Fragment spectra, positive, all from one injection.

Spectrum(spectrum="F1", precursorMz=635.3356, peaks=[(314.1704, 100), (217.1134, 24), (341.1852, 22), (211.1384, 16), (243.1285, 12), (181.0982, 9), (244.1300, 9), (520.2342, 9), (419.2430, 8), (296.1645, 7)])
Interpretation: Tentative composition C30H47N6O9+. This scan alone may not settle the call. It comes off at 2.4 min.
Fragment ions: 181.0982 C9H13N2O2+ | 211.1384 C6H19N4O4+ | 243.1285 C6H19N4O6+ | 244.1300 C10H18N3O4+ | 296.1645 C19H22NO2+

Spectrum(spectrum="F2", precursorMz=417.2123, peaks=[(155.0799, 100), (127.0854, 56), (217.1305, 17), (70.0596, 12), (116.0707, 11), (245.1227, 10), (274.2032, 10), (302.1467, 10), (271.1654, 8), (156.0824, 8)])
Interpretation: Ion C21H29N4O5+, likely [M+H]+ of C21H28N4O5; structure open. This scan alone may not settle the call. It comes off at 2.5 min.
Fragment ions: 116.0707 C5H10NO2+ | 127.0854 C6H11N2O+ | 155.0799 C7H11N2O2+ | 217.1305 C8H17N4O3+ | 245.1227 C9H17N4O4+ | 271.1654 C13H23N2O4+ | 302.1467 C16H20N3O3+
Candidates for C21H28N4O5 [M+H]+, with the chance of each: 8% NC(Cc1ccccc1)C(=O)N1CCCC1C(=O)NCC(=O)N1CCCC1C(=O)O | 4% O=C(CNC(=O)C1CCCN1)NC(Cc1ccccc1)C(=O)N1CCCC1C(=O)O (in silico) | 3% NCC(=O)N1CCCC1C(=O)NC(Cc1ccccc1)C(=O)N1CCCC1C(=O)O (in silico) | 85% other

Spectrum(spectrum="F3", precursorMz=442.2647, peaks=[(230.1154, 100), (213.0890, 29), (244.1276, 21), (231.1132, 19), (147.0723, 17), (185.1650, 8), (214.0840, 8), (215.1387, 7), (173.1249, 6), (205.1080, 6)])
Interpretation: Tentative composition C20H36N5O6+. This scan alone may not settle the call. It comes off at 1.8 min.
Fragment ions: 185.1650 C10H21N2O+ | 215.1387 C10H19N2O3+ | 231.1132 C13H15N2O2+
Candidates for C20H35N5O6 [M+H]+, with the chance of each: 7% CCC(C)C(N)C(=O)NC(C(=O)N1CCCC1C(=O)NC(CC(N)=O)C(=O)O)C(C)C (in silico) | 3% CC(C)CC(N)C(=O)NC(C(=O)N1CCCC1C(=O)NC(CC(N)=O)C(=O)O)C(C)C (in silico) | 90% other

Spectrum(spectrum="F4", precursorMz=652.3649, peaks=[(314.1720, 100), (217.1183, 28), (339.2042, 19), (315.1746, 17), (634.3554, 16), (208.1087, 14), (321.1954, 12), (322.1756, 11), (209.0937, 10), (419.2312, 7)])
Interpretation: Ion C30H50N7O9+, likely [M+H]+ of C30H49N7O9; structure open. Likely class: Polypeptides. It comes off at 2.1 min.
Fragment ions: 208.1087 C10H14N3O2+ | 634.3554 C30H48N7O8+
Candidates for C30H49N7O9 [M+H]+, with the chance of each: 13% CC(C)CC(NC(=O)C1CCCN1C(=O)C(N)CCC(N)=O)C(=O)N1CCCC1C(=O)N1CCCC1C(=O)NC(C(=O)O)C(C)O (in silico) | 87% other

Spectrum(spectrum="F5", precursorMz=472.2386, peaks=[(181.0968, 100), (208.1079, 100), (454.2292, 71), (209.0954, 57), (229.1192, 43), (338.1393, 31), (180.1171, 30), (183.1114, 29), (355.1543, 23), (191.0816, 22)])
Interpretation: Ion C20H34N5O8+, likely [M+H]+ of C20H33N5O8; structure open. This scan alone may not settle the call. It comes off at 1.9 min.
Fragment ions: 181.0968 C9H13N2O2+ | 191.0816 C10H11N2O2+ | 208.1079 C10H14N3O2+ | 209.0954 C15H13O+ | 229.1192 C10H17N2O4+ | 454.2292 C20H32N5O7+

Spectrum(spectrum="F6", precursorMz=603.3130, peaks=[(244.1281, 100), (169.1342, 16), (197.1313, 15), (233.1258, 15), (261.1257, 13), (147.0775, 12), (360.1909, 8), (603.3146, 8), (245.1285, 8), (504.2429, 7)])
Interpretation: Likely CC(C)C(N)C(=O)N1CCCC1C(=O)NC(Cc1ccc(O)cc1)C(=O)N1CCCC1C(=O)NC(CCC(N)=O)C(=O)O or a close isomer (C29H42N6O8, [M+H]+). Likely class: Polypeptides. It comes off at 2.1 min.
Fragment ions: 147.0775 C5H11N2O3+ | 169.1342 C9H17N2O+ | 197.1313 C15H17+ | 244.1281 C10H18N3O4+ | 504.2429 C24H34N5O7+ | 603.3146 C29H43N6O8+ (precursor)
Candidates for C29H42N6O8 [M+H]+, with the chance of each: 71% CC(C)C(N)C(=O)N1CCCC1C(=O)NC(Cc1ccc(O)cc1)C(=O)N1CCCC1C(=O)NC(CCC(N)=O)C(=O)O | 29% other

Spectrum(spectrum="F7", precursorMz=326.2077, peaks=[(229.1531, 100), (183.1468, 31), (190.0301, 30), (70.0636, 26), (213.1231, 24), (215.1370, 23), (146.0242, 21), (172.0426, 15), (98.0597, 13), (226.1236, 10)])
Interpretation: Tentative composition C16H28N3O4+. It comes off at 2.2 min.
Fragment ions: 70.0636 C4H8N+ | 98.0597 C5H8NO+ | 213.1231 C10H17N2O3+ | 215.1370 C10H19N2O3+ | 226.1236 C15H16NO+ | 229.1531 C11H21N2O3+
Candidates for C16H27N3O4 [M+H]+, with the chance of each: 14% Ile-Pro-Pro, CCC(C)C(N)C(=O)N1CCCC1C(=O)N1CCCC1C(=O)O | 10% Pro-Pro-Ile, CCC(C)C(NC(=O)C1CCCN1C(=O)C1CCCN1)C(=O)O | 8% CC(C)C(NC(=O)C1CCN(C(=O)C2CCCN2)CC1)C(=O)O | 7% Leu-Pro-Pro, CC(C)CC(N)C(=O)N1CCCC1C(=O)N1CCCC1C(=O)O | 5% Pro-Ile-Pro, CCC(C)C(NC(=O)C1CCCN1)C(=O)N1CCCC1C(=O)O | 56% other

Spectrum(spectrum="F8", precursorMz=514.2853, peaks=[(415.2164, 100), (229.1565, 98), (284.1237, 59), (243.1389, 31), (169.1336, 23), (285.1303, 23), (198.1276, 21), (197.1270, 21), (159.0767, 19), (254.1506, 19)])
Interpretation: Ion C23H40N5O8+, likely [M+H]+ of C23H39N5O8; structure open. This scan alone may not settle the call. It comes off at 2.4 min.
Fragment ions: 159.0767 C6H11N2O3+ | 169.1336 C9H17N2O+ | 198.1276 C14H16N+ | 243.1389 C16H19O2+ | 254.1506 C12H20N3O3+ | 284.1237 C12H18N3O5+ | 415.2164 C18H31N4O7+

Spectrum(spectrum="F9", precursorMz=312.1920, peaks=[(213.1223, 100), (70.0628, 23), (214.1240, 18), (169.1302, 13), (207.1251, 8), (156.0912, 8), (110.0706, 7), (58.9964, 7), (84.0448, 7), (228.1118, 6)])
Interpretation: [M+H]+ of C15H25N3O4; a weak lead is Val-pro-pro, CC(C)C(N)C(=O)N1CCCC1C(=O)N1CCCC1C(=O)O or something close to it. It comes off at 1.9 min.
Fragment ions: 84.0448 C4H6NO+ | 110.0706 C5H8N3+ | 213.1223 C10H17N2O3+ | 228.1118 C13H14N3O+
Candidates for C15H25N3O4 [M+H]+, with the chance of each: 52% Val-pro-pro, CC(C)C(N)C(=O)N1CCCC1C(=O)N1CCCC1C(=O)O | 4% CCCC(N)C(=O)N1CCCC1C(=O)N1CCCC1C(=O)O (in silico) | 44% other

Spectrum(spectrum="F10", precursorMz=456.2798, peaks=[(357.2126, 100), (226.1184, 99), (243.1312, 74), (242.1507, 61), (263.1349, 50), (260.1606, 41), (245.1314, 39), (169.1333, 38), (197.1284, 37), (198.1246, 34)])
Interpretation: Ion C21H38N5O6+, likely [M+H]+ of C21H37N5O6; structure open. It comes off at 2.4 min.
Fragment ions: 169.1333 C9H17N2O+ | 197.1284 C10H17N2O2+ | 198.1246 C9H16N3O2+ | 226.1184 C10H16N3O3+ | 242.1507 C11H20N3O3+ | 260.1606 C11H22N3O4+ | 263.1349 C9H19N4O5+ | 357.2126 C16H29N4O5+
Candidates for C21H37N5O6 [M+H]+, with the chance of each: 7% CC(C)CC(NC(=O)C(CCC(N)=O)NC(=O)C1CCCN1C(=O)C(N)C(C)C)C(=O)O (in silico) | 4% CCC(C)C(NC(=O)C(CCC(N)=O)NC(=O)C1CCCN1C(=O)C(N)C(C)C)C(=O)O (in silico) | 89% other

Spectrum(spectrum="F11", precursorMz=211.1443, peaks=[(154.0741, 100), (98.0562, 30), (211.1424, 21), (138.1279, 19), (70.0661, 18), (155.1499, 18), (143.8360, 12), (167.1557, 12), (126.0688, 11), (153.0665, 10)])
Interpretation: [M+H]+ of C11H18N2O2; a weak lead is Cyclo(proline-leucine), CC(C)CC1NC(=O)C2CCCN2C1=O or something close to it. It comes off at 2.2 min.
Fragment ions: 70.0661 C4H8N+ | 138.1279 C9H16N+ | 153.0665 C7H9N2O2+ | 167.1557 C10H19N2+ | 211.1424 C11H19N2O2+ (precursor)
Candidates for C11H18N2O2 [M+H]+, with the chance of each: 58% Cyclo(proline-leucine), CC(C)CC1NC(=O)C2CCCN2C1=O | 42% other

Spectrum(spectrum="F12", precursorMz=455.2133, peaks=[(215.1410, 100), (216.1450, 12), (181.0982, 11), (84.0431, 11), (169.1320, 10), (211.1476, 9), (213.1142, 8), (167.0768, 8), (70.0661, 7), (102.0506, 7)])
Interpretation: Ion C20H31N4O8+, likely [M+H]+ of C20H30N4O8; structure open. This scan alone may not settle the call. It comes off at 2.1 min.
Fragment ions: 70.0661 C4H8N+ | 169.1320 C9H17N2O+ | 181.0982 C9H13N2O2+ | 211.1476 C16H19+
Candidates for C20H30N4O8 [M+H]+, with the chance of each: 13% CC(C)C(NC(=O)C1CCCN1C(=O)C(CCC(=O)O)NC(=O)C1CCC(=O)N1)C(=O)O (in silico) | 87% other

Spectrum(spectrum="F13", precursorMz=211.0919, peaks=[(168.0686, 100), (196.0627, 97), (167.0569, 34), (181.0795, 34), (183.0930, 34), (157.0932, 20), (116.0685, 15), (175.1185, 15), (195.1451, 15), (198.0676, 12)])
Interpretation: Tentative composition C10H15N2OS+. Another ion of the same compound would help confirm this. It comes off at 1.7 min.

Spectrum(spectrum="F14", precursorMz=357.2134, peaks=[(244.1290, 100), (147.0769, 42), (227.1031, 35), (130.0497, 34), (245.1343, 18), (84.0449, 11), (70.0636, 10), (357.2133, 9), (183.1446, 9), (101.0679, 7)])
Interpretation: [M+H]+ of C16H28N4O5; a weak lead is Ile-Pro-Gln, CCC(C)C(N)C(=O)N1CCCC1C(=O)NC(CCC(N)=O)C(=O)O or something close to it. It comes off at 1.7 min.
Fragment ions: 70.0636 C4H8N+ | 84.0449 C4H6NO+ | 130.0497 C5H8NO3+ | 147.0769 C5H11N2O3+ | 227.1031 C10H15N2O4+ | 244.1290 C10H18N3O4+ | 357.2133 C16H29N4O5+ (precursor)
Candidates for C16H28N4O5 [M+H]+, with the chance of each: 38% Ile-Pro-Gln, CCC(C)C(N)C(=O)N1CCCC1C(=O)NC(CCC(N)=O)C(=O)O | 20% Leu-Pro-Gln, CC(C)CC(N)C(=O)N1CCCC1C(=O)NC(CCC(N)=O)C(=O)O | 42% other

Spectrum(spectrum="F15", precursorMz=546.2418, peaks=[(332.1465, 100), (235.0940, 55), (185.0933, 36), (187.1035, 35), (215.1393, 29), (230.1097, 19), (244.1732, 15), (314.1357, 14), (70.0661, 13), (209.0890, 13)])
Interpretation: Ion C22H36N5O11+, likely [M+H]+ of C22H35N5O11; structure open. Likely class: Polypeptides. This scan alone may not settle the call. It comes off at 1.8 min.
Fragment ions: 70.0661 C4H8N+ | 185.0933 C8H13N2O3+ | 209.0890 C5H13N4O5+ | 215.1393 C10H19N2O3+ | 314.1357 C13H20N3O6+
Candidates for C22H35N5O11 [M+H]+, with the chance of each: 17% CC(C)C(NC(=O)C(N)CC(=O)O)C(=O)N1CCCC1C(=O)NC(CO)C(=O)NC(CCC(=O)O)C(=O)O (in silico) | 83% other

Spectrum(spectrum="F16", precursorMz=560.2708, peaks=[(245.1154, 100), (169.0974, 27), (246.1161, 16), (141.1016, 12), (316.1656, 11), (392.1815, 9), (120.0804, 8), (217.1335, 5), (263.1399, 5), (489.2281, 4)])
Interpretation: Likely CC(N)C(=O)N1CCCC1C(=O)NC(Cc1ccccc1)C(=O)N1CCCC1C(=O)NC(CCC(=O)O)C(=O)O or a close isomer (C27H37N5O8, [M+H]+). Likely class: Polypeptides. It comes off at 2.4 min.
Fragment ions: 120.0804 C8H10N+ | 141.1016 C7H13N2O+ | 169.0974 C8H13N2O2+ | 217.1335 C13H17N2O+ | 316.1656 C17H22N3O3+ | 489.2281 C25H33N2O8+
Candidates for C27H37N5O8 [M+H]+, with the chance of each: 76% CC(N)C(=O)N1CCCC1C(=O)NC(Cc1ccccc1)C(=O)N1CCCC1C(=O)NC(CCC(=O)O)C(=O)O | 24% other

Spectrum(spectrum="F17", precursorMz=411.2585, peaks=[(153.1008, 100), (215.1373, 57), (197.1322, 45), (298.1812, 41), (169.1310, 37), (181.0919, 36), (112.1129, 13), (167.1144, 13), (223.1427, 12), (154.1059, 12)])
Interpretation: Ion C20H35N4O5+, likely [M+H]+ of C20H34N4O5; structure open. It comes off at 2.4 min.
Fragment ions: 112.1129 C7H14N+ | 153.1008 C8H13N2O+ | 167.1144 C4H15N4O3+ | 181.0919 C4H13N4O4+ | 197.1322 C15H17+ | 215.1373 C10H19N2O3+ | 223.1427 C12H19N2O2+ | 298.1812 C19H24NO2+

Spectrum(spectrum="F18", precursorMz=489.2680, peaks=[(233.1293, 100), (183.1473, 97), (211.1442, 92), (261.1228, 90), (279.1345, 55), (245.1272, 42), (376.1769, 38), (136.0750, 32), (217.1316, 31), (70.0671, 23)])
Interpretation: [M+H]+ of C25H36N4O6; a weak lead is CC(C)CC(N)C(=O)N1CCCC1C(=O)NC(Cc1ccc(O)cc1)C(=O)N1CCCC1C(=O)O or something close to it. Likely class: Polypeptides. It comes off at 2.5 min.
Fragment ions: 136.0750 C8H10NO+ | 183.1473 C10H19N2O+ | 211.1442 C11H19N2O2+ | 233.1293 C13H17N2O2+ | 261.1228 C14H17N2O3+ | 279.1345 C14H19N2O4+ | 376.1769 C20H26NO6+
Candidates for C25H36N4O6 [M+H]+, with the chance of each: 38% CC(C)CC(N)C(=O)N1CCCC1C(=O)NC(Cc1ccc(O)cc1)C(=O)N1CCCC1C(=O)O | 6% CCC(C)C(N)C(=O)N1CCCC1C(=O)NC(Cc1ccc(O)cc1)C(=O)N1CCCC1C(=O)O (in silico) | 56% other

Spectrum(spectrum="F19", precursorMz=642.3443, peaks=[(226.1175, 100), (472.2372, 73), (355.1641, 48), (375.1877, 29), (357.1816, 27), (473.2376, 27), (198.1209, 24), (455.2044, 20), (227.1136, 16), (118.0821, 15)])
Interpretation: Tentative composition C28H48N7O10+. This scan alone may not settle the call. It comes off at 2.4 min.
Fragment ions: 226.1175 C10H16N3O3+ | 355.1641 C15H23N4O6+

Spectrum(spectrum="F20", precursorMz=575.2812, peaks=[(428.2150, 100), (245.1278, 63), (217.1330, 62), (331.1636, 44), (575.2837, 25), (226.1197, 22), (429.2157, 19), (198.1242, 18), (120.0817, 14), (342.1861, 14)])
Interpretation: Likely NC(=O)CCC(NC(=O)C1CCCN1C(=O)C1CCCN1C(=O)C(N)Cc1ccccc1)C(=O)NC(CO)C(=O)O or a close isomer (C27H38N6O8, [M+H]+). Likely class: Polypeptides. It comes off at 2.4 min.
Fragment ions: 120.0817 C8H10N+ | 198.1242 C9H16N3O2+ | 217.1330 C13H17N2O+ | 226.1197 C10H16N3O3+ | 245.1278 C14H17N2O2+ | 575.2837 C27H39N6O8+ (precursor)
Candidates for C27H38N6O8 [M+H]+, with the chance of each: 74% NC(=O)CCC(NC(=O)C1CCCN1C(=O)C1CCCN1C(=O)C(N)Cc1ccccc1)C(=O)NC(CO)C(=O)O | 26% other

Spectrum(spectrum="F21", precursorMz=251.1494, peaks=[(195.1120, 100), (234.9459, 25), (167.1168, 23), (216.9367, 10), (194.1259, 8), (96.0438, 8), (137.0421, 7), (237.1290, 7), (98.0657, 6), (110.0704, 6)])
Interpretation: Ion C12H19N4O2+, likely [M+H]+ of C12H18N4O2; structure open. Likely class: Carboxylic acids and derivatives. This scan alone may not settle the call. It comes off at 0.7 min.
Fragment ions: 96.0438 C5H6NO+ | 110.0704 C5H8N3+ | 167.1168 C9H15N2O+ | 195.1120 C10H15N2O2+
Candidates for C12H18N4O2 [M+H]+, with the chance of each: 30% Cyclo(histidyl-leucyl), CC(C)CC1NC(=O)C(Cc2cnc[nH]2)NC1=O | 70% other

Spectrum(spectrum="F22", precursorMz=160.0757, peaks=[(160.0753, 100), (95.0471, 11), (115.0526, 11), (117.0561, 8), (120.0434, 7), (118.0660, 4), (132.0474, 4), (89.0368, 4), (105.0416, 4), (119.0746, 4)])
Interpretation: Ion C10H10NO+, likely [M+H]+ of C10H9NO; structure open. It comes off at 2.1 min.
Fragment ions: 89.0368 C7H5+ | 115.0526 C9H7+ | 118.0660 C8H8N+ | 120.0434 C7H6NO+ | 160.0753 C10H10NO+ (precursor)
Candidates for C10H9NO [M+H]+, with the chance of each: 39% Hydroxymethylquinoline, Cc1cc(O)c2ccccc2n1 | 16% N-hydroxynaphthalen-1-amine, ONc1cccc2ccccc12 | 5% 5H-1-benzazepin-6-ol, Oc1cccc2c1CC=CC=N2 | 40% other

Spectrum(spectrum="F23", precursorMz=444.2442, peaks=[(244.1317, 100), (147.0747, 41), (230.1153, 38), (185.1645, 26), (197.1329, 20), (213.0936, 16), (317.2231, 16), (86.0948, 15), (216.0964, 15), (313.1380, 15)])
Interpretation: Ion C19H34N5O7+, likely [M+H]+ of C19H33N5O7; structure open. This scan alone may not settle the call. It comes off at 1.9 min.
Fragment ions: 86.0948 C5H12N+ | 185.1645 C10H21N2O+ | 197.1329 C15H17+ | 216.0964 C8H14N3O4+ | 313.1380 C14H21N2O6+
Candidates for C19H33N5O7 [M+H]+, with the chance of each: 6% CC(C)C(NC(=O)C(N)C(C)O)C(=O)N1CCCC1C(=O)NC(CCC(N)=O)C(=O)O (in silico) | 4% CCC(C)C(NC(=O)C(N)CO)C(=O)N1CCCC1C(=O)NC(CCC(N)=O)C(=O)O (in silico) | 90% other

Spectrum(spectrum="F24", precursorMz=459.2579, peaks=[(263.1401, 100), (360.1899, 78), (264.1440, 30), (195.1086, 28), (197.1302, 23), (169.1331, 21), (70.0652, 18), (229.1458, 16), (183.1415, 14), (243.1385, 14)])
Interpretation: Tentative composition C24H35N4O5+. This scan alone may not settle the call. It comes off at 2.5 min.
Fragment ions: 70.0652 C4H8N+ | 169.1331 C9H17N2O+ | 195.1086 C5H15N4O4+ | 243.1385 C16H19O2+ | 360.1899 C19H26N3O4+
Candidates for C24H34N4O5 [M+H]+, with the chance of each: 8% CC(C)C(N)C(=O)N1CCCC1C(=O)N1CCCC1C(=O)NC(Cc1ccccc1)C(=O)O (in silico) | 4% CC(C)C(NC(=O)C1CCCN1)C(=O)N1CCCC1C(=O)NC(Cc1ccccc1)C(=O)O (in silico) | 3% CC(C)C(N)C(=O)N1CCCC1C(=O)NC(Cc1ccccc1)C(=O)N1CCCC1C(=O)O (in silico) | 85% other

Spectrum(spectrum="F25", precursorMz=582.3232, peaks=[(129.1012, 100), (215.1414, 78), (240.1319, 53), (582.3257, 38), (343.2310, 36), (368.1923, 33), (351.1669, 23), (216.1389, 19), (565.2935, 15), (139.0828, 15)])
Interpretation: Ion C26H44N7O8+, likely [M+H]+ of C26H43N7O8; structure open. Likely class: Polypeptides. This scan alone may not settle the call. It comes off at 1.8 min.
Fragment ions: 129.1012 C6H13N2O+ | 216.1389 C14H18NO+ | 351.1669 C16H23N4O5+ | 565.2935 C26H41N6O8+ | 582.3257 C26H44N7O8+ (precursor)
Candidates for C26H43N7O8 [M+H]+, with the chance of each: 15% CC(C)C(NC(=O)C1CCCN1C(=O)C(CCCCN)NC(=O)C(CCC(N)=O)NC(=O)C1CCC(=O)N1)C(=O)O (in silico) | 85% other

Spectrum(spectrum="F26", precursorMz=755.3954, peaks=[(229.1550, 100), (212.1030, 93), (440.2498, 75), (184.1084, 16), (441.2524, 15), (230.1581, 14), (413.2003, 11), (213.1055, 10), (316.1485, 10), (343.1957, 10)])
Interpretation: Ion C33H55N8O12+, likely [M+H]+ of C33H54N8O12; structure open. It comes off at 2.6 min.
Fragment ions: 184.1084 C8H14N3O2+ | 212.1030 C9H14N3O3+ | 229.1550 C11H21N2O3+

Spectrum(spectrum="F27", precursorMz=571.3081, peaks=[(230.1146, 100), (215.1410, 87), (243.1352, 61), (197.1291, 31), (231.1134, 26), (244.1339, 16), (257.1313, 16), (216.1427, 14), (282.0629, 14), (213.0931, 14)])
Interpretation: Ion C25H43N6O9+, likely [M+H]+ of C25H42N6O9; structure open. This scan alone may not settle the call. It comes off at 2.2 min.
Fragment ions: 197.1291 C10H17N2O2+ | 230.1146 C9H16N3O4+ | 231.1134 C13H15N2O2+ | 244.1339 C15H18NO2+
Candidates for C25H42N6O9 [M+H]+, with the chance of each: 40% CCC(C)C(NC(=O)C(N)CCC(=O)O)C(=O)NC(C(=O)N1CCCC1C(=O)NC(CC(N)=O)C(=O)O)C(C)C | 60% other

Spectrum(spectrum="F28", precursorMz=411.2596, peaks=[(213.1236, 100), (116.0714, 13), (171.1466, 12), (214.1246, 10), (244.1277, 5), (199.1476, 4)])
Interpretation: Likely CC(C)C(N)C(=O)NC(C(=O)N1CCCC1C(=O)N1CCCC1C(=O)O)C(C)C or a close isomer (C20H34N4O5, [M+H]+). Likely class: Polypeptides. It comes off at 2.0 min.
Fragment ions: 116.0714 C5H10NO2+ | 199.1476 C15H19+ | 213.1236 C10H17N2O3+ | 244.1277 C10H18N3O4+
Candidates for C20H34N4O5 [M+H]+, with the chance of each: 77% CC(C)C(N)C(=O)NC(C(=O)N1CCCC1C(=O)N1CCCC1C(=O)O)C(C)C | 23% other

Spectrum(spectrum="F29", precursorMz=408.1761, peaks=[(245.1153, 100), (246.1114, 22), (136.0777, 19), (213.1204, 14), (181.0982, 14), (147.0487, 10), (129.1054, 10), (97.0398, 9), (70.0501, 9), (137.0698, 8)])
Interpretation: Ion C19H26N3O7+, likely [M+H]+ of C19H25N3O7; structure open. It comes off at 1.9 min.
Fragment ions: 97.0398 C4H5N2O+ | 137.0698 C7H9N2O+ | 181.0982 C9H13N2O2+ | 246.1114 C14H16NO3+
Candidates for C19H25N3O7 [M+H]+, with the chance of each: 21% Tyr-Pro-Glu, NC(Cc1ccc(O)cc1)C(=O)N1CCCC1C(=O)NC(CCC(=O)O)C(=O)O | 6% Tyr-Glu-Pro, NC(Cc1ccc(O)cc1)C(=O)NC(CCC(=O)O)C(=O)N1CCCC1C(=O)O | 73% other

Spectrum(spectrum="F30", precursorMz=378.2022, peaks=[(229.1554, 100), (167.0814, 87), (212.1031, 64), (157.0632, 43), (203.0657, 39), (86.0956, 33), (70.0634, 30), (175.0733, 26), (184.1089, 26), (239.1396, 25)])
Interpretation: Reads as magnesium adduct ion (MgC18H30N2O5+). It comes off at 2.6 min.

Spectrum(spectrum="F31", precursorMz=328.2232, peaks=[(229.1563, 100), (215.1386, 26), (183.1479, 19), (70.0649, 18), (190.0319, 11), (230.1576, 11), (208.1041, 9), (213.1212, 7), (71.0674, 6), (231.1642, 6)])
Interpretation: Ion C16H30N3O4+, likely [M+H]+ of C16H29N3O4; structure open. It comes off at 2.2 min.
Fragment ions: 70.0649 C4H8N+ | 183.1479 C10H19N2O+ | 213.1212 C10H17N2O3+ | 215.1386 C10H19N2O3+ | 229.1563 C11H21N2O3+
Candidates for C16H29N3O4 [M+H]+, with the chance of each: 20% Diprotin B, CC(C)CC(NC(=O)C1CCCN1C(=O)C(N)C(C)C)C(=O)O | 16% CCC(C)C(NC(=O)C1CCCN1C(=O)C(N)C(C)C)C(=O)O | 11% Ile-Pro-Val, CCC(C)C(N)C(=O)N1CCCC1C(=O)NC(C(=O)O)C(C)C | 53% other

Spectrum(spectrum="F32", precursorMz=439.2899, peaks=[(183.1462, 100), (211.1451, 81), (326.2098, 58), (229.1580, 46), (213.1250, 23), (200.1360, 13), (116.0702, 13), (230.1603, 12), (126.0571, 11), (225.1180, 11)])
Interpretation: Ion C22H39N4O5+, likely [M+H]+ of C22H38N4O5; structure open. This scan alone may not settle the call. It comes off at 2.4 min.
Fragment ions: 116.0702 C5H10NO2+ | 211.1451 C11H19N2O2+ | 225.1180 C6H17N4O5+ | 229.1580 C16H21O+

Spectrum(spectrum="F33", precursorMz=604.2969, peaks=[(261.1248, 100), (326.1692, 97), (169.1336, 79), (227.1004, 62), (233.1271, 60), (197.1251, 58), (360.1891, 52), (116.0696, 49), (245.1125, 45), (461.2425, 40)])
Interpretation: Tentative composition C29H42N5O9+. It comes off at 2.3 min.
Fragment ions: 116.0696 C5H10NO2+ | 169.1336 C9H17N2O+ | 197.1251 C5H17N4O4+ | 245.1125 C10H17N2O5+
Candidates for C29H41N5O9 [M+H]+, with the chance of each: 38% beta-casochemotide-1, CC(C)C(NC(=O)C1CCCN1C(=O)C(N)Cc1ccc(O)cc1)C(=O)NC(CCC(=O)O)C(=O)N1CCCC1C(=O)O | 4% CC(C)C(NC(=O)C1CCCN1)C(=O)NC(Cc1ccc(O)cc1)C(=O)NC(CCC(=O)O)C(=O)N1CCCC1C(=O)O (in silico) | 58% other

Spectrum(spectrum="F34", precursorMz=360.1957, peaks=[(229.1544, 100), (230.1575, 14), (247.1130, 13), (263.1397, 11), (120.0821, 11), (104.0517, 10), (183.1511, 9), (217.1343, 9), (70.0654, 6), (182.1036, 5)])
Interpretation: Ion C16H30N3O4S+, likely [M+H]+ of C16H29N3O4S; structure open. It comes off at 2.3 min.
Fragment ions: 70.0654 C4H8N+ | 104.0517 C4H10NS+ | 120.0821 C8H10N+ | 183.1511 C10H19N2O+ | 229.1544 C11H21N2O3+
Candidates for C16H29N3O4S [M+H]+, with the chance of each: 26% Met-Pro-Ile, CCC(C)C(NC(=O)C1CCCN1C(=O)C(N)CCSC)C(=O)O | 21% Met-Pro-Leu, CSCCC(N)C(=O)N1CCCC1C(=O)NC(CC(C)C)C(=O)O | 53% other

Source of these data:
Source: Pseudomonas aeruginosa
Mass spectrometer: microTOF LC
Genotype: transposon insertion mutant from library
Extract: ethyl acetate/methanol
Strain: PA14
Study: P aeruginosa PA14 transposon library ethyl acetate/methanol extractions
